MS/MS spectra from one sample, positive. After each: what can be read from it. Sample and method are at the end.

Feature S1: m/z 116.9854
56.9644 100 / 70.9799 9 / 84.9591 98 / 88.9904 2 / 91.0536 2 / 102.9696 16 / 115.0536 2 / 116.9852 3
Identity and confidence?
Likely inorganic or metal-containing ion. Retention time: 625 s.

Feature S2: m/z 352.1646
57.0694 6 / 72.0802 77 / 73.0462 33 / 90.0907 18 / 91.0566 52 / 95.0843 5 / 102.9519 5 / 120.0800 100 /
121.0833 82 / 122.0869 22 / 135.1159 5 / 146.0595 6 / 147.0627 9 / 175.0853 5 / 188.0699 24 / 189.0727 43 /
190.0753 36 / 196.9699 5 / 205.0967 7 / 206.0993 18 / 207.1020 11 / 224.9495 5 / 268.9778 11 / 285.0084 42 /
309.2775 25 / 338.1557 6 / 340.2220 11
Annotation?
Likely H-phe-trp-oh, NC(Cc1ccccc1)C(=O)NC(Cc1c[nH]c2ccccc12)C(=O)O or a close isomer (C20H21N3O3, [M+H]+). Likely class: Carboxylic acids and derivatives. This scan alone may not settle the call. Retention time: 626 s.
Chance of each structure for C20H21N3O3 [M+H]+: 0.80 H-phe-trp-oh, NC(Cc1ccccc1)C(=O)NC(Cc1c[nH]c2ccccc12)C(=O)O; 0.20 not listed
Peaks: 57.0694 C4H9+; 72.0802 C4H10N+; 90.0907 C4H12NO+; 95.0843 C7H11+; 120.0800 C8H10N+; 135.1159 C10H15+; 146.0595 C9H8NO+; 175.0853 C10H11N2O+; 188.0699 C11H10NO2+; 205.0967 C11H13N2O2+; 207.1020 C15H13N+•

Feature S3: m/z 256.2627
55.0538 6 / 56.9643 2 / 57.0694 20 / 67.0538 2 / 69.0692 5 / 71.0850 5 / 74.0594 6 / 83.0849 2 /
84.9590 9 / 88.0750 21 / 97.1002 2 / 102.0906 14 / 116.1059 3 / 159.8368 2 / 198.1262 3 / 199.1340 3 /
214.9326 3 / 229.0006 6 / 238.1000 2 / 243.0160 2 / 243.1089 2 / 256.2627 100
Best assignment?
Likely Palmitamide, CCCCCCCCCCCCCCCC(N)=O or a close isomer (C16H33NO, [M+H]+). Likely class: Fatty Acyls. Retention time: 626 s.
Chance of each structure for C16H33NO [M+H]+: 0.44 Palmitamide, CCCCCCCCCCCCCCCC(N)=O; 0.56 not listed
Peaks: 55.0538 C4H7+; 57.0694 C4H9+; 67.0538 C5H7+; 69.0692 C5H9+; 71.0850 C5H11+; 74.0594 C3H8NO+; 83.0849 C6H11+; 88.0750 C4H10NO+; 97.1002 C7H13+; 102.0906 C5H12NO+; 116.1059 C6H14NO+; 256.2627 C16H34NO+ (precursor)

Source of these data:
Organism or sample type: Homo sapiens
Instrument: Orbitrap Fusion Lumos
Run details: material: plasma (NIST SRM 1950); method: C18 HSS T3, positive mode; extract: cold ethanol protein precipitation
Project: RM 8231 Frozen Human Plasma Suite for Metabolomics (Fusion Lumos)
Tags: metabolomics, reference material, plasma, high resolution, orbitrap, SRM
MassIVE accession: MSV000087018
